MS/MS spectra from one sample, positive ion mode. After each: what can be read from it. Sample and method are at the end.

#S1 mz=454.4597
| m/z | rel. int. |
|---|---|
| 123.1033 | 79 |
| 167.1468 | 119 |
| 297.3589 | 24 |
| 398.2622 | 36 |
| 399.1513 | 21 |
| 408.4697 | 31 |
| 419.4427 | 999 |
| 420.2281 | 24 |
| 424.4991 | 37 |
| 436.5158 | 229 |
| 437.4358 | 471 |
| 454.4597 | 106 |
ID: Best ion formula, uncertain: C29H60NO2+. This scan alone may not settle the call. Much of the strong signal is not assigned to this ion. Retention time: 3242 s.

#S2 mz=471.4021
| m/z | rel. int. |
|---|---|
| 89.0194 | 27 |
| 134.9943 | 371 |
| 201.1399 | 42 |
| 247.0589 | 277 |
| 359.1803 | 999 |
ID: Best ion formula, uncertain: C28H55O5+. This ion alone may not settle the call. Much of the strong signal is not assigned to this ion. Retention time: 3256 s.

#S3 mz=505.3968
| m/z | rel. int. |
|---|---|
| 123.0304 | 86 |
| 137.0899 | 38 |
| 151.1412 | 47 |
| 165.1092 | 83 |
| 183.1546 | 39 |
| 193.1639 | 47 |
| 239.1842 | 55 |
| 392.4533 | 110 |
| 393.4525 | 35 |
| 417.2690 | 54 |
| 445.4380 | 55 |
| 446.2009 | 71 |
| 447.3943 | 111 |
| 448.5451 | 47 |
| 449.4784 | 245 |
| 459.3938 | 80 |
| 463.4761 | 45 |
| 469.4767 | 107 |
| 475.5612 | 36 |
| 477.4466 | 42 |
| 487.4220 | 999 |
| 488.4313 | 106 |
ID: Best ion formula, uncertain: C30H53N2O4+. This scan alone may not settle the call. Retention time: 3241 s.

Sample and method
Source: Homo sapiens
Instrument: LTQ Orbitrap Velos
Extract: MPLEx chloroform phase (lipids)
Material: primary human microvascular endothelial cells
Treatment: icMERS-CoV infection
Method: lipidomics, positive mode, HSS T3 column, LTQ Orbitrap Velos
Time: 24 h
Project: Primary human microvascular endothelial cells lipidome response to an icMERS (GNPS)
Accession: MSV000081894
